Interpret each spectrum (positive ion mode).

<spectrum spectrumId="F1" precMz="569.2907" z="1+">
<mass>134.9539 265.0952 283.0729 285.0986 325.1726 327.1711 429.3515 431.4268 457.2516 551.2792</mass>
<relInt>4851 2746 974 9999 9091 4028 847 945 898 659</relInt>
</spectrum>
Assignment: Tentative composition C36H41O6+. A better scan would help confirm this. Much of the strong signal is not assigned to this ion. Retention 12.6 min.

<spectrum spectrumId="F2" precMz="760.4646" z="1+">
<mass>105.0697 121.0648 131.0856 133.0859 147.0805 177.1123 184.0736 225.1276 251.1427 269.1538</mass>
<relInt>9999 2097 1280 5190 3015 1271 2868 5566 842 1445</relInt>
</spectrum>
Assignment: Fragments with one fitting formula: 133.0859 C6H13O3+, 131.0856 C10H11+, 121.0648 C8H9O+, 105.0697 C8H9+. Commonly read as 133.0859 (polyethylene glycol unit), though other structures fit. Retention 12.7 min.

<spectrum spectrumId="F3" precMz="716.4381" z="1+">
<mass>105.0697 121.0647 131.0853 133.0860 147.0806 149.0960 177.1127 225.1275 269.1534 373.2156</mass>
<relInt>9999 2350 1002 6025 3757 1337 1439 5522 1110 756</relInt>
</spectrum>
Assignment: Fragments with one fitting formula: 149.0960 C10H13O+, 133.0860 C6H13O3+, 131.0853 C10H11+, 121.0647 C8H9O+, 105.0697 C8H9+. Commonly read as 133.0860 (polyethylene glycol unit), though other structures fit. Candidate ion formulas, none certain: C40H62NO10+ (88% of fragment height). Retention 12.8 min.

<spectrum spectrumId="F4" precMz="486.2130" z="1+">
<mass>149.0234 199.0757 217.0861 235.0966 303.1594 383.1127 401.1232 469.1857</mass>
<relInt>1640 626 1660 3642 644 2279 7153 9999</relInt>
<annotation>"C8H5O3+" "C13H11O2+" "C13H13O3+" "C13H15O4+" "C18H23O4+" "C21H19O7+" "C21H21O8+ loss of C5H11N" "C26H29O8+ loss of NH3"</annotation>
</spectrum>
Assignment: Ion C26H32NO8+, likely [M+NH4]+ of C26H28O8; structure open. (p = 0.79). Retention 13.1 min.
Ranked candidates for C26H28O8 [M+NH4]+: CC1(C)COC(=O)c2cccc(c2)C(=O)OCC(C)(C)COC(=O)c2cccc(c2)C(=O)OC1: 0.17; CC1(C)COC(=O)c2ccc(cc2)C(=O)OCC(C)(C)COC(=O)c2ccc(cc2)C(=O)OC1: 0.16; O=C1OCCCCCOC(=O)c2ccc(cc2)C(=O)OCCCCCOC(=O)c2ccc1cc2: 0.15; CC1(C)COC(=O)c2ccccc2C(=O)OCC(C)(C)COC(=O)c2ccccc2C(=O)OC1: 0.04; not listed: 0.48

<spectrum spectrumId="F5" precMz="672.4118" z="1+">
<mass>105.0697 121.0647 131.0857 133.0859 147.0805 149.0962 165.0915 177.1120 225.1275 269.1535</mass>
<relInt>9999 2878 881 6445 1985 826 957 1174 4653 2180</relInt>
<annotation>"C8H9+" "C8H9O+" "C10H11+" "" "C10H11O+" "C10H13O+" "C10H13O2+" "" "C16H17O+" "C18H21O2+"</annotation>
</spectrum>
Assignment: Ion C38H58NO9+, likely [M+NH4]+ of C38H54O9; structure open. (p = 0.74). Retention 13.1 min.
Ranked candidates for C38H54O9 [M+NH4]+: CC(OCCOCCOCCOCCOCCOCCOCCOCCOc1ccc(C(C)c2ccccc2)cc1)c1ccccc1 (in silico): 0.15; not listed: 0.85

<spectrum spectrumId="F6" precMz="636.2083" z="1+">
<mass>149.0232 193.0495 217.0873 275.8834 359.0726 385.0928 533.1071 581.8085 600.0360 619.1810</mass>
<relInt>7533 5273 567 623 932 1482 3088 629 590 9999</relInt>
<annotation>"C8H5O3+" "C10H9O4+" "" "" "" "C20H17O8+" "C28H21O11+" "" "" "C33H31O12+ loss of NH3"</annotation>
</spectrum>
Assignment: Ion C33H34NO12+, likely [M+NH4]+ of C33H30O12; structure open. (p = 0.85). Retention 13.2 min.

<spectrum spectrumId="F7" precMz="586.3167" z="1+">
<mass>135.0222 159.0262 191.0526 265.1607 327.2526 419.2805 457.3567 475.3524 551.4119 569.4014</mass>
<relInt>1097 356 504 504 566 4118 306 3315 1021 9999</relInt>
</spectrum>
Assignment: Composition C36H44NO6+; not identified further. A better scan would help confirm this. Much of the strong signal is not assigned to this ion. Retention 13.3 min.

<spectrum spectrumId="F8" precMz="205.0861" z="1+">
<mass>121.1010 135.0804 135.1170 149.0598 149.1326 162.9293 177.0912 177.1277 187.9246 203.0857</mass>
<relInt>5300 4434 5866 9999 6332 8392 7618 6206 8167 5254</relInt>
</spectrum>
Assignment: Tentative composition C12H13O3+. A better scan would help confirm this. Retention 13.3 min.

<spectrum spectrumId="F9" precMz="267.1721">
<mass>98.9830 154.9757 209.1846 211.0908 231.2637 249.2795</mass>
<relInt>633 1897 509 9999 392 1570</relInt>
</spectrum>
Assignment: Composition C12H28O4P+; not identified further. A better scan would help confirm this. Much of the strong signal is not assigned to this ion. Retention 13.3 min.

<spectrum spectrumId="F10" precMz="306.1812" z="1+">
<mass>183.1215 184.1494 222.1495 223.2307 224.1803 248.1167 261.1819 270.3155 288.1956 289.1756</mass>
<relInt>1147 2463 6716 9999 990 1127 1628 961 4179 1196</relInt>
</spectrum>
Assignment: Tentative composition C16H24N3O3+. A better scan would help confirm this. Retention 13.4 min.

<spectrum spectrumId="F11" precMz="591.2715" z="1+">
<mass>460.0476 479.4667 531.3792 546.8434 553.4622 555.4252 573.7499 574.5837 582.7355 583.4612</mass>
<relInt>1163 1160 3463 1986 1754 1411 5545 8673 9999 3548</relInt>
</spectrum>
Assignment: Tentative composition C36H40NaO6+. Another ion of the same compound would help confirm this. Much of the strong signal is not assigned to this ion. Retention 13.5 min.

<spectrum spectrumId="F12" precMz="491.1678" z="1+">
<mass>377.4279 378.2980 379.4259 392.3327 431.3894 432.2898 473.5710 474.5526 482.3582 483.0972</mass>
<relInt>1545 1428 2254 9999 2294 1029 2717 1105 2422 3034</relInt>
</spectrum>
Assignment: Tentative composition C26H28NaO8+. Another ion of the same compound would help confirm this. Much of the strong signal is not assigned to this ion. Retention 13.5 min.

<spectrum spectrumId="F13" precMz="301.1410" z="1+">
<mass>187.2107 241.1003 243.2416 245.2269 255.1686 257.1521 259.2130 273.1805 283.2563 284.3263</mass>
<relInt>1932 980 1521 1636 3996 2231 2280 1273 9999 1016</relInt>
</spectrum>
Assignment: Tentative composition C16H22NaO4+. A better scan would help confirm this. Much of the strong signal is not assigned to this ion. Retention 13.6 min.

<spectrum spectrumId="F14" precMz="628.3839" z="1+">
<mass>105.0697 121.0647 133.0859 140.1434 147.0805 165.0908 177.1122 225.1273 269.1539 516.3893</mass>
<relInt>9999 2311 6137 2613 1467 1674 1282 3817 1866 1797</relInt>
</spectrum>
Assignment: Fragments with one fitting formula: 140.1434 C9H18N+, 133.0859 C6H13O3+, 121.0647 C8H9O+, 105.0697 C8H9+. Commonly read as 133.0859 (polyethylene glycol unit), though other structures fit. Retention 13.7 min.

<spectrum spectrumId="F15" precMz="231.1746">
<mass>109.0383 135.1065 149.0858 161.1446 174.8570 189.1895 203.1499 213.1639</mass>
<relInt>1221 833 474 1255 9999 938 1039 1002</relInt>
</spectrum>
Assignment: Tentative composition C16H23O+. Another ion of the same compound would help confirm this. Much of the strong signal is not assigned to this ion. Retention 13.9 min.

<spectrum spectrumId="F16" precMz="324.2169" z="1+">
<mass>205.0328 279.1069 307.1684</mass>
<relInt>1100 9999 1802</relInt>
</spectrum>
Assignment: Tentative composition C18H30NO4+. Much of the strong signal is not assigned to this ion. Retention 13.9 min.

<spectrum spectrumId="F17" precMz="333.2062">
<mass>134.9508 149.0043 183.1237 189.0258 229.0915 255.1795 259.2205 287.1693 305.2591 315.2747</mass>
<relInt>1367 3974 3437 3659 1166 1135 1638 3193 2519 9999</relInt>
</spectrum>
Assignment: Composition C20H29O4+; not identified further. A better scan would help confirm this. Much of the strong signal is not assigned to this ion. Retention 13.9 min.

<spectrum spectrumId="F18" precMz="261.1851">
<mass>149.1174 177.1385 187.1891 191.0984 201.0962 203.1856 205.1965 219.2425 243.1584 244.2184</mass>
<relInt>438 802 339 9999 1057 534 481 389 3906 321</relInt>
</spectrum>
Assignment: Composition C17H25O2+; not identified further. A better scan would help confirm this. Much of the strong signal is not assigned to this ion. Retention 14.2 min.

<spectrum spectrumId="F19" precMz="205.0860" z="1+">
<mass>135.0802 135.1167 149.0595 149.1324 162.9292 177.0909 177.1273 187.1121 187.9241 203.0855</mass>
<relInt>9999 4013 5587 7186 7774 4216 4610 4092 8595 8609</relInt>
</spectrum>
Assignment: Tentative composition C12H13O3+. This spectrum alone may not be enough to confirm it. Retention 14.2 min.

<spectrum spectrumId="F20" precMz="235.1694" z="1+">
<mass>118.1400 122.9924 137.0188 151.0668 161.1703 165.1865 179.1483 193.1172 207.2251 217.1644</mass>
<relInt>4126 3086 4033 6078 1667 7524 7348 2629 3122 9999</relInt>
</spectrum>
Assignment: Composition C15H23O2+; not identified further. A better scan would help confirm this. Much of the strong signal is not assigned to this ion. Retention 14.3 min.

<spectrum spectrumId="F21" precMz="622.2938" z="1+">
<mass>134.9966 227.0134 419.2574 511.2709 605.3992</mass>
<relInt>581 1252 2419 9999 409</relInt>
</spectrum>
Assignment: Composition C36H45ClNO6+; not identified further. Class: Benzene and substituted derivatives. A better scan would help confirm this. (p = 0.94). Retention 14.3 min.

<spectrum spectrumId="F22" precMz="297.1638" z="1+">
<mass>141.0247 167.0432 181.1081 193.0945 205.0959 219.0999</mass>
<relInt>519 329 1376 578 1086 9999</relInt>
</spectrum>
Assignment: Composition C23H21+; not identified further. A better scan would help confirm this. Much of the strong signal is not assigned to this ion. Retention 14.4 min.

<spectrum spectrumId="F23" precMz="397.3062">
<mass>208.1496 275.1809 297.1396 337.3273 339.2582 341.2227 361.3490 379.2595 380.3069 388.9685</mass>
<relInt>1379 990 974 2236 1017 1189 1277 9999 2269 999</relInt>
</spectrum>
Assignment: Tentative composition C22H41N2O4+. A better scan would help confirm this. Much of the strong signal is not assigned to this ion. Retention 14.6 min.

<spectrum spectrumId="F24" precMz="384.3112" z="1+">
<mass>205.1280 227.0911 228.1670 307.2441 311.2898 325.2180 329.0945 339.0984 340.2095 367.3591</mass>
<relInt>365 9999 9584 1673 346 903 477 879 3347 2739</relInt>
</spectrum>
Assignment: Composition C22H42NO4+; not identified further. A better scan would help confirm this. Much of the strong signal is not assigned to this ion. Retention 14.6 min.

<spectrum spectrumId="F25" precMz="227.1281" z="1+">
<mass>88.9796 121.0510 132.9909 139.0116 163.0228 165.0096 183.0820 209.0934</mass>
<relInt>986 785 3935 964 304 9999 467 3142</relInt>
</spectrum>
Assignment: Composition C12H19O4+; not identified further. A better scan would help confirm this. Much of the strong signal is not assigned to this ion. Retention 14.6 min.

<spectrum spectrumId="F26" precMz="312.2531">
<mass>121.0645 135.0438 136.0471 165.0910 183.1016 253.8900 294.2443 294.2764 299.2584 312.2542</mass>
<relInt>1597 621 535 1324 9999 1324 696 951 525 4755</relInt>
<annotation>"C8H9O+" "C8H7O2+" "" "C10H13O2+" "C10H15O3+" "" "" "" "" "precursor"</annotation>
</spectrum>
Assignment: Tentative composition C18H34NO3+. (p = 0.77). Retention 14.7 min.
Ranked candidates for C18H30O3 [M+NH4]+: NP-40, CC(C)(C)CC(C)(C)c1ccc(OCCOCCO)cc1: 0.44; not listed: 0.56

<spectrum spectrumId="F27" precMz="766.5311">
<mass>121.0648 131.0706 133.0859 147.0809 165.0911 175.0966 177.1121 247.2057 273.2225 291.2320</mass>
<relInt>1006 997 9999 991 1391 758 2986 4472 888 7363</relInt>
<annotation>"C8H9O+" "C6H11O3+" "C6H13O3+" "C10H11O+" "C10H13O2+" "C8H15O4+" "C8H17O4+" "C17H27O+" "" "C19H31O2+"</annotation>
</spectrum>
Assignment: [M+NH4]+ of C39H72O13; a weak lead is CCCCCCCCCc1ccc(OCCOCCOCCOCCOCCOCCOCCOCCOCCOCCOCCOCCO)cc1 or something close to it. Class: Phenol ethers. (p = 0.53). Retention 14.8 min.
Ranked candidates for C39H72O13 [M+NH4]+: CCCCCCCCCc1ccc(OCCOCCOCCOCCOCCOCCOCCOCCOCCOCCOCCOCCO)cc1: 0.36; CCC(C)CCC(CC)c1ccc(OCCOCCOCCOCCOCCOCCOCCOCCOCCOCCOCCOCCO)cc1: 0.04; CCCCCCC(C)(C)c1ccc(OCCOCCOCCOCCOCCOCCOCCOCCOCCOCCOCCOCCO)cc1: 0.03; not listed: 0.57

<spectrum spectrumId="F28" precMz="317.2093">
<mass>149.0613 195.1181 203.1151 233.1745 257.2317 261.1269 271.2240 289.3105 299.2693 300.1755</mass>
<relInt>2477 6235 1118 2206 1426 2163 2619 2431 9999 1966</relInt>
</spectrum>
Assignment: Tentative composition C18H30NaO3+. Another ion of the same compound would help confirm this. Much of the strong signal is not assigned to this ion. Retention 14.9 min.

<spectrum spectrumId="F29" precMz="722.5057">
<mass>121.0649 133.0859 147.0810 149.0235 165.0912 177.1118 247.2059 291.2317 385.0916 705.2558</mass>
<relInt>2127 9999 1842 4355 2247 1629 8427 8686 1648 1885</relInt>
<annotation>"C8H9O+" "C6H13O3+" "C10H11O+" "C8H5O3+" "C10H13O2+" "C8H17O4+" "C17H27O+" "C19H31O2+" "" ""</annotation>
</spectrum>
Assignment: [M+NH4]+ of C37H68O12; a weak lead is CCCCCCCCCc1ccc(OCCOCCOCCOCCOCCOCCOCCOCCOCCOCCOCCO)cc1 or something close to it. Class: Phenol ethers. (p = 0.52). Retention 14.9 min.
Ranked candidates for C37H68O12 [M+NH4]+: CCCCCCCCCc1ccc(OCCOCCOCCOCCOCCOCCOCCOCCOCCOCCOCCO)cc1: 0.39; CCCCCCC(C)(C)c1ccc(OCCOCCOCCOCCOCCOCCOCCOCCOCCOCCOCCO)cc1: 0.05; CCC(C)CCC(CC)c1ccc(OCCOCCOCCOCCOCCOCCOCCOCCOCCOCCOCCO)cc1: 0.05; CCCCCC(C)(CC)c1ccc(OCCOCCOCCOCCOCCOCCOCCOCCOCCOCCOCCO)cc1: 0.04; not listed: 0.47

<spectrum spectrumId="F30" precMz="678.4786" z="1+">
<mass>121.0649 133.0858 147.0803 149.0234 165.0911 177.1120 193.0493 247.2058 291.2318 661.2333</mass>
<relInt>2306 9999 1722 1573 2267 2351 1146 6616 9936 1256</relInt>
<annotation>"C8H9O+" "C6H13O3+" "C10H11O+" "C8H5O3+" "C10H13O2+" "C8H17O4+" "C10H9O4+" "C17H27O+" "C19H31O2+" ""</annotation>
</spectrum>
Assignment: [M+NH4]+ of C35H64O11; a weak lead is CCCCCCCCCc1ccc(OCCOCCOCCOCCOCCOCCOCCOCCOCCOCCO)cc1 or something close to it. Class: Phenol ethers. (p = 0.52). Retention 14.9 min.
Ranked candidates for C35H64O11 [M+NH4]+: CCCCCCCCCc1ccc(OCCOCCOCCOCCOCCOCCOCCOCCOCCOCCO)cc1: 0.34; CC(C)CC(C)CC(C)c1ccc(OCCOCCOCCOCCOCCOCCOCCOCCOCCOCCO)cc1: 0.06; CCC(C)CCC(CC)c1ccc(OCCOCCOCCOCCOCCOCCOCCOCCOCCOCCO)cc1: 0.06; CCCCCCC(C)(C)c1ccc(OCCOCCOCCOCCOCCOCCOCCOCCOCCOCCO)cc1: 0.04; CC(C)CCCCCCc1ccc(OCCOCCOCCOCCOCCOCCOCCOCCOCCOCCO)cc1: 0.03; not listed: 0.47

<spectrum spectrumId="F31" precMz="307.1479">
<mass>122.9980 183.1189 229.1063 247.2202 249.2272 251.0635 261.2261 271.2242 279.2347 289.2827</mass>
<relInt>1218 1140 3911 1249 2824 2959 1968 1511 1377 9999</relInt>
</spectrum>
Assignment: Tentative composition C24H19+. A better scan would help confirm this. Much of the strong signal is not assigned to this ion. Retention 15.1 min.

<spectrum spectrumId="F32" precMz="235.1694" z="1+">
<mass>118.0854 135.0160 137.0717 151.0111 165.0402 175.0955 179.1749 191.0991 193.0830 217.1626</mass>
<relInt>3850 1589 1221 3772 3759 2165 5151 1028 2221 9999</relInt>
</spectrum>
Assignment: Composition C15H23O2+; not identified further. A better scan would help confirm this. Much of the strong signal is not assigned to this ion. Retention 15.3 min.

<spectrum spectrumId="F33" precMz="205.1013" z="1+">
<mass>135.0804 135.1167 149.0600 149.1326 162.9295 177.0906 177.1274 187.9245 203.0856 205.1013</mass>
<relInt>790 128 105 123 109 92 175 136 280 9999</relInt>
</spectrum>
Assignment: Tentative composition C16H13+. This spectrum alone may not be enough to confirm it. Retention 15.3 min.

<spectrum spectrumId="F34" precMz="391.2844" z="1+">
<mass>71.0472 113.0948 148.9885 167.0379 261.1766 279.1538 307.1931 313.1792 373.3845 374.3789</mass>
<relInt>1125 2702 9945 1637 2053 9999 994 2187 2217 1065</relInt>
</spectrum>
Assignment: Tentative composition C24H39O4+. Much of the strong signal is not assigned to this ion. Retention 15.5 min.

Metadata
Species: Homo sapiens
Acquired on: LTQ Orbitrap Velos
This injection: time: 12 h; method: lipidomics LC-MS/MS, positive mode, HSS T3, LTQ Orbitrap Velos; treatment: icMERS-CoV infection; material: primary lung fibroblasts
Study: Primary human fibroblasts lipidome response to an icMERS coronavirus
